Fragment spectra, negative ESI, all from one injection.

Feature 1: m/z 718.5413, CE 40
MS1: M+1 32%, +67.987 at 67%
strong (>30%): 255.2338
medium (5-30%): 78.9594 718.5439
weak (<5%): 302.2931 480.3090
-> Probably PE 34:0, C39H78NO8P, as [M-H]-. (p = 0.88). RT 959 s.
Peak assignments: m/z 78.9594 O3P-; m/z 255.2338 C16H31O2-; m/z 718.5439 C39H77NO8P- (precursor)

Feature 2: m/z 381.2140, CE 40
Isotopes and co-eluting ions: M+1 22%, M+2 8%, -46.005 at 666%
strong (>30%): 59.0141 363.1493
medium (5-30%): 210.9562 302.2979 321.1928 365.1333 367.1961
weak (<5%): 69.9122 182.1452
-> Mass differences fit C2H4O2 to 321.1928. RT 963 s.

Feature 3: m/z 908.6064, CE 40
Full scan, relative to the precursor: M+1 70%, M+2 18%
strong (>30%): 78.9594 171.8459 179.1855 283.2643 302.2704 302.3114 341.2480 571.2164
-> Composition C50H87NO11P-; not identified further. This scan alone may not settle the call. (p = 0.92). RT 954 s.
Peak assignments: m/z 78.9594 O3P-; m/z 283.2643 C18H35O2-; m/z 302.2704 C17H36NO3-; m/z 341.2480 C16H38O5P-

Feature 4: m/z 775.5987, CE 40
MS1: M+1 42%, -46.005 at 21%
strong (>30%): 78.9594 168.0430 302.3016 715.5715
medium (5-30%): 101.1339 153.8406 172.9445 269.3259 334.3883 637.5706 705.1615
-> Best ion formula, uncertain: C42H84N2O8P-. This scan alone may not settle the call. RT 947 s.

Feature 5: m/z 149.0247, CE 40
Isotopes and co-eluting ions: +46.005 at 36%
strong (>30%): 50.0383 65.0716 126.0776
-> Composition C8H5O3-; not identified further. RT 963 s.

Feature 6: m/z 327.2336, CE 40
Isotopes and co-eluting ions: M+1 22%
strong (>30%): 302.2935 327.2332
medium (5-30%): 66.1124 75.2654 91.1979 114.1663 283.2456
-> Composition C22H31O2-; not identified further. This scan alone may not settle the call. Much of the strong signal is not assigned to this ion. RT 954 s.

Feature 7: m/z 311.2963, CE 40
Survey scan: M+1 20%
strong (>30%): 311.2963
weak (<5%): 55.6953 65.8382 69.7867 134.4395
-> Best ion formula, uncertain: C20H39O2-. This scan alone may not settle the call. RT 954 s.

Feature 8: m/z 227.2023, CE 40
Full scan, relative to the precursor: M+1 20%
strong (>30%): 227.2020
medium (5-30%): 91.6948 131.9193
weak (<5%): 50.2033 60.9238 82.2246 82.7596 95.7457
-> Best ion formula, uncertain: C14H27O2-. This scan alone may not settle the call. RT 961 s.

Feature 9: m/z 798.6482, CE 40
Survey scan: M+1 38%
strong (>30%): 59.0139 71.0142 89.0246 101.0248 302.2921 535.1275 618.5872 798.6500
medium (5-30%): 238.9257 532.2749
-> Best ion formula, uncertain: C46H88NO9-. (p = 0.64). RT 947 s.
Peak assignments: m/z 59.0139 C2H3O2-; m/z 71.0142 C3H3O2-; m/z 89.0246 C3H5O3-; m/z 101.0248 C4H5O3-; m/z 798.6500 C46H88NO9- (precursor)

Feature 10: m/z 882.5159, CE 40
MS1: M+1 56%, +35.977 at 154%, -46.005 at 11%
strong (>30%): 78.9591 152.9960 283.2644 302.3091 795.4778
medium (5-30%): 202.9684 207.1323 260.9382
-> Best ion formula, uncertain: C46H77NO13P-. This scan alone may not settle the call. (p = 0.69). RT 946 s.
Peak assignments: m/z 78.9591 O3P-; m/z 152.9960 C3H6O5P-; m/z 283.2644 C18H35O2-

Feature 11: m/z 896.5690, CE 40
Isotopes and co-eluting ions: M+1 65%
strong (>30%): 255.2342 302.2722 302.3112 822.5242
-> Tentatively the lipid PS 40:5 (C46H80NO10P, [M+CH3COO]-). This scan alone may not settle the call. (p = 0.56). RT 946 s.
Peak assignments: m/z 255.2342 C16H31O2-

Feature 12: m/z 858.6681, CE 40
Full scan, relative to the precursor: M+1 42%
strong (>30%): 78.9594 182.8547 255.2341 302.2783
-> Best ion formula, uncertain: C48H92NO11-. This scan alone may not settle the call. Much of the strong signal is not assigned to this ion. RT 951 s.

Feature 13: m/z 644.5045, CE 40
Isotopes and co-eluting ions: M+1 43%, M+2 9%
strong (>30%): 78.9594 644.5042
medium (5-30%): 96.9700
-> Likely formula C36H72NO6P ([M-H]-, ion C36H71NO6P-). Class: Sphingolipids. (p = 0.96). RT 946 s.
Peak assignments: m/z 78.9594 O3P-; m/z 96.9700 H2O4P-; m/z 644.5042 C36H71NO6P- (precursor)

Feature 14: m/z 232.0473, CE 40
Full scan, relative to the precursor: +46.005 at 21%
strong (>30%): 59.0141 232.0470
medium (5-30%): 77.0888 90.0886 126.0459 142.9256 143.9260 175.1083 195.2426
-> Candidate ion formulas, none certain: C8H10NO7- (score 0.16, explains 25%). RT 944 s.

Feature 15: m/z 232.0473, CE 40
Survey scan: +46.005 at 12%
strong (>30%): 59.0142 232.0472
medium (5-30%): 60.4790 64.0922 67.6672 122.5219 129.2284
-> Best ion formula, uncertain: C8H10NO7-. This scan alone may not settle the call. (p = 0.78). RT 955 s.
Peak assignments: m/z 59.0142 C2H3O2-; m/z 232.0472 C8H10NO7- (precursor)
Structure candidates for C8H11NO7 [M-H]-, most likely first: 17% 2,3-diacetyloxy-4-amino-4-oxobutanoic acid, CC(=O)OC(C(N)=O)C(OC(C)=O)C(=O)O; 4% CC(=O)OC1COC2C(O[N+](=O)[O-])COC12; 79% not listed

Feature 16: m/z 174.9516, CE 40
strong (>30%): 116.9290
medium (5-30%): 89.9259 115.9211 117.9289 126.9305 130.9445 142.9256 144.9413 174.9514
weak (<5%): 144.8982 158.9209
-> Reads as inorganic or metal-containing ion. (p = 0.80) The spectrum may be mixed. RT 949 s.

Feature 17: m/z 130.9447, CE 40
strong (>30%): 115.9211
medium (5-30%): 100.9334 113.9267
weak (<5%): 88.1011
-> Reads as inorganic or metal-containing ion. (p = 0.80). RT 946 s.

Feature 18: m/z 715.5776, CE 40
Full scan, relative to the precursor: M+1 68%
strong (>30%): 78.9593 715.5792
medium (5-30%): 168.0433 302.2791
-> Probably SM 35:1;O2, C40H81N2O6P, as [M-H]-. (p = 0.87). RT 949 s.
Peak assignments: m/z 78.9593 O3P-; m/z 168.0433 C4H11NO4P-; m/z 715.5792 C40H80N2O6P- (precursor)

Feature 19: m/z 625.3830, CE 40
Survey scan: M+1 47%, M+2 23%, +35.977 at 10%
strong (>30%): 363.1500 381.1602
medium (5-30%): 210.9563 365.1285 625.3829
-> Candidate ion formulas, none certain: C31H61O8S2- (score 0.14, explains 89%). RT 963 s.

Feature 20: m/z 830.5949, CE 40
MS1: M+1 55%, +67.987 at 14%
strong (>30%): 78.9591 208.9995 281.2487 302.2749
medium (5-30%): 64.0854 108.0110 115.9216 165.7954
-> Tentatively the lipid PC 36:2 (C44H84NO8P, [M+HCOO]-). (p = 0.59). RT 946 s.
Peak assignments: m/z 78.9591 O3P-; m/z 281.2487 C18H33O2-

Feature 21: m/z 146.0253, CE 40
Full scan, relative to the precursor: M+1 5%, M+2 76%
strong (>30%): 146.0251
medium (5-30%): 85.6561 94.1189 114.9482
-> Best ion formula, uncertain: C8H4NO2-. This scan alone may not settle the call. RT 952 s.

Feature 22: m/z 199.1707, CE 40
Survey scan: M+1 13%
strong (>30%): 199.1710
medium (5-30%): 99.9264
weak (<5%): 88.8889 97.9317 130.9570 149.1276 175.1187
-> Best ion formula, uncertain: C12H23O2-. RT 945 s.

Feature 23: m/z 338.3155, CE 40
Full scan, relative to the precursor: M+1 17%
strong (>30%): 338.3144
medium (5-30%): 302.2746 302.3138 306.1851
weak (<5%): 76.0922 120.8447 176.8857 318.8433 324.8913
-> Best ion formula, uncertain: C22H41O2-. What was isolated is the M+1 isotope of that ion. RT 962 s.

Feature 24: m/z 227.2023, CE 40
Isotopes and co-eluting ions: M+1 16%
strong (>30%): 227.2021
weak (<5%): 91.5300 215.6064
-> Best ion formula, uncertain: C14H27O2-. This scan alone may not settle the call. RT 950 s.

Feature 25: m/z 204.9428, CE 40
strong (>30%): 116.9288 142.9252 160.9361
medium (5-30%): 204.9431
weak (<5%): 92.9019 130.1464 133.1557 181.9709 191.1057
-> Reads as inorganic or metal-containing ion. (p = 0.80) The spectrum may be mixed. RT 961 s.

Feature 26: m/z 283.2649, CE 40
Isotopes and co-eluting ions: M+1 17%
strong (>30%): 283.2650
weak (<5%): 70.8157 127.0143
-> Best ion formula, uncertain: C18H35O2-. This scan alone may not settle the call. RT 951 s.

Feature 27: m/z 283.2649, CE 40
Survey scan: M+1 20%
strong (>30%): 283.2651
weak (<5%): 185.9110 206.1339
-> Best ion formula, uncertain: C18H35O2-. This scan alone may not settle the call. RT 962 s.

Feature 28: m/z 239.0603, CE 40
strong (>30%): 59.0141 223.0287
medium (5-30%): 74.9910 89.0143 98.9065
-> Best ion formula, uncertain: C8H15O6S-. (p = 0.66). RT 958 s.
Peak assignments: m/z 59.0141 C2H3O2-; m/z 74.9910 C2H3OS-; m/z 223.0287 C7H11O6S- (CH4 lost)

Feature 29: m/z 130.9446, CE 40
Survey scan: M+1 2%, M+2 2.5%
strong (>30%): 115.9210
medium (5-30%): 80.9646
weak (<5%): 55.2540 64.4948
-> Reads as inorganic or metal-containing ion. This scan alone may not settle the call. (p = 0.78). RT 957 s.

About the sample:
Organism or sample type: Mus musculus
Instrument: Thermo Q Exactive HF hybrid Orbitrap
Study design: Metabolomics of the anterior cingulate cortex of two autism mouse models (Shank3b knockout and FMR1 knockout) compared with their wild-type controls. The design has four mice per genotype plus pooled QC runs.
Material: anterior cingulate cortex
Genotype: FMR1 knockout
This injection: sample source: Anterior Cingulate Cortex; treatment: KO; chromatography: Reversed phase; Thermo Hypersil GOLD aQ (100 x 2.1mm,1.9um)
Dataset: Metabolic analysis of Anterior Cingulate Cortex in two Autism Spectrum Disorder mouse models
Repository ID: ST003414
